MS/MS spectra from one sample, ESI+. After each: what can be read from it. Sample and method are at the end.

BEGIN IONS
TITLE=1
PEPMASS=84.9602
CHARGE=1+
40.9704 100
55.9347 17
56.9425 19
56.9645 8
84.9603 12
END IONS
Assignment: Reads as inorganic or metal-containing ion.

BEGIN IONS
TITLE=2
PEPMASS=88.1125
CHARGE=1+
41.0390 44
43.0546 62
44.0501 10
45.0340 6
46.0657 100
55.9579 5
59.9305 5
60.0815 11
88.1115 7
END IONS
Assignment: Likely formula C5H13N ([M+H]+, ion C5H14N+). Likely class: Organonitrogen compounds.
Assigned peaks: 41.0390 C3H5+ (loss of C2H9N); 43.0546 C3H7+ (loss of C2H7N); 44.0501 C2H6N+ (loss of C3H8); 46.0657 C2H8N+ (loss of C3H6); 60.0815 C3H10N+ (loss of C2H4); 88.1115 C5H14N+ (precursor)
Structure candidates for C5H13N [M+H]+, most likely first: N-ethylpropan-1-amine, CCCNCC (16%); N,N-dimethylpropan-1-amine, CCCN(C)C (8%); N-ethylpropan-2-amine, CCNC(C)C (4%); methanidyl-methyl-propan-2-ylazanium, [CH2-][NH+](C)C(C)C (3%); none of these (69%)

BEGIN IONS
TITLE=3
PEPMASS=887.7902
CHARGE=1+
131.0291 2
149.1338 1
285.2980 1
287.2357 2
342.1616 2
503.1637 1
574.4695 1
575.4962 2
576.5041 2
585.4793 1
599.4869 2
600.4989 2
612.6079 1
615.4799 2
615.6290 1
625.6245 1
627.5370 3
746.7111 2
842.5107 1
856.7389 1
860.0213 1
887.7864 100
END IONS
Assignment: Ion formula probably C56H104NO6+. What was isolated is the M+1 isotope of that ion.

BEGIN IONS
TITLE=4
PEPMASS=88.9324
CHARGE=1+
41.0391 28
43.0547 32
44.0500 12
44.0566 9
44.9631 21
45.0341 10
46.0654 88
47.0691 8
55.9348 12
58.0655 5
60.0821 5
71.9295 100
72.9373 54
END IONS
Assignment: Reads as iron adduct ion (FeHO2+).

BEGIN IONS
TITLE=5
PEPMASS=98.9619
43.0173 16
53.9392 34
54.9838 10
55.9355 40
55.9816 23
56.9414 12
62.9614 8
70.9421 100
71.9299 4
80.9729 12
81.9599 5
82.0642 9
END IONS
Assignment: Reads as inorganic or metal-containing ion.

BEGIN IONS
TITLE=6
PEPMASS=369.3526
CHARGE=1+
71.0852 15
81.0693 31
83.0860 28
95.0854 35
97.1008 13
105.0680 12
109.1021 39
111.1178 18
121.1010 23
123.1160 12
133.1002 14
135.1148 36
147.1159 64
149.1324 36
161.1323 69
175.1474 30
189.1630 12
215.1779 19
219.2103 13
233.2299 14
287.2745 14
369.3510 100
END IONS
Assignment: Tentatively 5-beta-cholestan-3-beta,6-beta-diol, CC(C)CCCC(C)C1CCC2C3CC(O)C4CC(O)CCC4(C)C3CCC12C or a related isomer (C27H48O2, [M+H-2H2O]+).
Assigned peaks: 71.0852 C5H11+; 81.0693 C6H9+; 83.0860 C6H11+; 95.0854 C7H11+; 97.1008 C7H13+; 121.1010 C9H13+; 123.1160 C9H15+; 133.1002 C10H13+; 147.1159 C11H15+; 149.1324 C11H17+; 161.1323 C12H17+; 175.1474 C13H19+; 189.1630 C14H21+; 219.2103 C16H27+; 369.3510 C27H45+ (precursor)
Structure candidates, most likely first: Cholesterol, CC(C)CCCC(C)C1CCC2C3CC=C4CC(O)CCC4(C)C3CCC12C as [M+H-H2O]+ (30%); 5-beta-cholestan-3-beta,6-beta-diol, CC(C)CCCC(C)C1CCC2C3CC(O)C4CC(O)CCC4(C)C3CCC12C as [M+H-2H2O]+ (5%); none of these (65%)

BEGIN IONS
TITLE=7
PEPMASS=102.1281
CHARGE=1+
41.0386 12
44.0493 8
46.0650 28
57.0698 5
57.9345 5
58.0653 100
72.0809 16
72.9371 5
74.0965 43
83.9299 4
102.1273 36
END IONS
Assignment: Likely Triethylamine, CCN(CC)CC (C6H15N, [M+H]+). Likely class: Organonitrogen compounds.
Assigned peaks: 41.0386 C3H5+ (loss of C3H11N); 44.0493 C2H6N+ (loss of C4H10); 46.0650 C2H8N+ (loss of C4H8); 57.0698 C4H9+ (loss of C2H7N); 58.0653 C3H8N+ (loss of C3H8); 72.0809 C4H10N+ (loss of C2H6); 74.0965 C4H12N+ (loss of C2H4); 102.1273 C6H16N+ (precursor)
Structure candidates for C6H15N [M+H]+, most likely first: Triethylamine, CCN(CC)CC (80%); none of these (20%)

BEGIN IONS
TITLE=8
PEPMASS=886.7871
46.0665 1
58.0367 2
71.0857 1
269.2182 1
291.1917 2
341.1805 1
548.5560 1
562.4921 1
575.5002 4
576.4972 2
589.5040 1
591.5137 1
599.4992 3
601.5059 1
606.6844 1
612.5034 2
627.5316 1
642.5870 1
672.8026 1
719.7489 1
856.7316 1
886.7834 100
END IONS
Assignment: Ion formula C56H104NO6+; adduct and structure open.

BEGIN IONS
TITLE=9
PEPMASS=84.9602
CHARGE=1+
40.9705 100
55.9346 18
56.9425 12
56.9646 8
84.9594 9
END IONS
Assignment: Reads as inorganic or metal-containing ion.

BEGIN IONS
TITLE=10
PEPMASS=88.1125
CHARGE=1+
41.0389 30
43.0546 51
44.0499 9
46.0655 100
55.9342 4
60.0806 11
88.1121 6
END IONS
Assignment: Likely formula C5H13N ([M+H]+, ion C5H14N+).
Assigned peaks: 41.0389 C3H5+ (loss of C2H9N); 43.0546 C3H7+ (loss of C2H7N); 44.0499 C2H6N+ (loss of C3H8); 46.0655 C2H8N+ (loss of C3H6); 60.0806 C3H10N+ (loss of C2H4); 88.1121 C5H14N+ (precursor)
Structure candidates for C5H13N [M+H]+, most likely first: N-ethylpropan-1-amine, CCCNCC (16%); N,N-dimethylpropan-1-amine, CCCN(C)C (8%); N-ethylpropan-2-amine, CCNC(C)C (4%); methanidyl-methyl-propan-2-ylazanium, [CH2-][NH+](C)C(C)C (3%); none of these (69%)

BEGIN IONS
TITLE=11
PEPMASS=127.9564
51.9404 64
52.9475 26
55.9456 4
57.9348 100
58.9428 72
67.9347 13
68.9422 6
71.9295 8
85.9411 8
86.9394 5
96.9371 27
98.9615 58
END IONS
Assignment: Reads as inorganic or metal-containing ion.

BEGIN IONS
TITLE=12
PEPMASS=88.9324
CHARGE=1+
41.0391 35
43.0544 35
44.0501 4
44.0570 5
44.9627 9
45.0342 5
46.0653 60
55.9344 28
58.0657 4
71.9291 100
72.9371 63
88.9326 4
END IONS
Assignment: Reads as iron adduct ion (FeHO2+).

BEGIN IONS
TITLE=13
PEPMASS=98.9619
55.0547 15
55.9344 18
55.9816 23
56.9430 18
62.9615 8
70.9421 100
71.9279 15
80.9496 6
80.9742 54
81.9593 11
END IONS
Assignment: Reads as inorganic or metal-containing ion.

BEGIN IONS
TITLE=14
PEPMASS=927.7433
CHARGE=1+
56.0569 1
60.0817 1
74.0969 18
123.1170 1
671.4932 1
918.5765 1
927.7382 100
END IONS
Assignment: Ion formula C59H100NaO6+; adduct and structure open. Another ion of the same compound would help confirm this.

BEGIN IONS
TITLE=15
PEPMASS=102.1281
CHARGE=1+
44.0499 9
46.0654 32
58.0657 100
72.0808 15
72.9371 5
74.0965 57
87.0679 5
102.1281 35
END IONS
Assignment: Likely Triethylamine, CCN(CC)CC (C6H15N, [M+H]+). Likely class: Organonitrogen compounds.
Assigned peaks: 44.0499 C2H6N+ (loss of C4H10); 46.0654 C2H8N+ (loss of C4H8); 58.0657 C3H8N+ (loss of C3H8); 72.0808 C4H10N+ (loss of C2H6); 74.0965 C4H12N+ (loss of C2H4); 102.1281 C6H16N+ (precursor)
Structure candidates for C6H15N [M+H]+, most likely first: Triethylamine, CCN(CC)CC (80%); none of these (20%)

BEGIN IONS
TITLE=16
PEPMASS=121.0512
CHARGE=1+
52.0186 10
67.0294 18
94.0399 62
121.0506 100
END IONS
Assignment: Likely Purine, c1ncc2nc[nH]c2n1 (C5H4N4, [M+H]+).
Assigned peaks: 52.0186 C3H2N+ (loss of C2H3N3); 67.0294 C3H3N2+ (loss of C2H2N2); 94.0399 C4H4N3+ (loss of HCN); 121.0506 C5H5N4+ (precursor)
Structure candidates for C5H4N4 [M+H]+, most likely first: Purine, c1ncc2nc[nH]c2n1 (86%); none of these (14%)

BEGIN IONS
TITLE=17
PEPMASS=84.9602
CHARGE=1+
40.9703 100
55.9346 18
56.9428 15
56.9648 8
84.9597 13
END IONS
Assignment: Reads as inorganic or metal-containing ion.

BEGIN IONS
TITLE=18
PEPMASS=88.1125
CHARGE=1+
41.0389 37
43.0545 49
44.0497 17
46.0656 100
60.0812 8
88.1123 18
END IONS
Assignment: Likely formula C5H13N ([M+H]+, ion C5H14N+). Likely class: Organonitrogen compounds.
Assigned peaks: 41.0389 C3H5+ (loss of C2H9N); 43.0545 C3H7+ (loss of C2H7N); 44.0497 C2H6N+ (loss of C3H8); 46.0656 C2H8N+ (loss of C3H6); 60.0812 C3H10N+ (loss of C2H4); 88.1123 C5H14N+ (precursor)
Structure candidates for C5H13N [M+H]+, most likely first: N-ethylpropan-1-amine, CCCNCC (16%); N,N-dimethylpropan-1-amine, CCCN(C)C (8%); N-ethylpropan-2-amine, CCNC(C)C (4%); methanidyl-methyl-propan-2-ylazanium, [CH2-][NH+](C)C(C)C (3%); none of these (69%)

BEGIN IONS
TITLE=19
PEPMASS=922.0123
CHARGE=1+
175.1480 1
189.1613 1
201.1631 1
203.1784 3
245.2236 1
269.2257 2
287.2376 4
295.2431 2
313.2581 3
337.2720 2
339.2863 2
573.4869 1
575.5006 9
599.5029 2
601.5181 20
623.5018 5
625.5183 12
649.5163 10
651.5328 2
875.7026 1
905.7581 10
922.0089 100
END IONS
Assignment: Formula: undetermined. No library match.

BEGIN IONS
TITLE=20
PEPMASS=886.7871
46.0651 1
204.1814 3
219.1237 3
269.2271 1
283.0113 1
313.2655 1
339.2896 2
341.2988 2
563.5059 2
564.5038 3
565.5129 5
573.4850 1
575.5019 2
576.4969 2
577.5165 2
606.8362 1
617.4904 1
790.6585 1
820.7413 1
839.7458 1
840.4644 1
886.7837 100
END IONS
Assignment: Ion formula probably C56H104NO6+.

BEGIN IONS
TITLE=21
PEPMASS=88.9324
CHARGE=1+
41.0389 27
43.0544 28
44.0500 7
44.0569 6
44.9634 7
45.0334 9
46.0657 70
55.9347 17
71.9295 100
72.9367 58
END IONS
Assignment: Reads as iron adduct ion (FeHO2+).

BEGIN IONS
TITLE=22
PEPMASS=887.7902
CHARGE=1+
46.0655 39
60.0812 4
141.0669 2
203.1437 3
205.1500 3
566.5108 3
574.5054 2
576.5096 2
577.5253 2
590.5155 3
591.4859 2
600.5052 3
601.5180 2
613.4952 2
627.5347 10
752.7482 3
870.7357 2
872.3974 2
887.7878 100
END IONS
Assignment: Fragments with one fitting formula: 60.0812 C3H10N+, 46.0655 C2H8N+. Formula: undetermined. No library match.

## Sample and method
Organism: Homo sapiens
MS platform: 6545 Q-TOF LC/MS
Study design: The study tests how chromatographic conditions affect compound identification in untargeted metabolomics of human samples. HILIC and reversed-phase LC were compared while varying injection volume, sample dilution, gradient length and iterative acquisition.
Run details: dose: 50 uL injection
Data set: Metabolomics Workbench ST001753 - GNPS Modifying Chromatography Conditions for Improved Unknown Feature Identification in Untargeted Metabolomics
Tags: GNPS
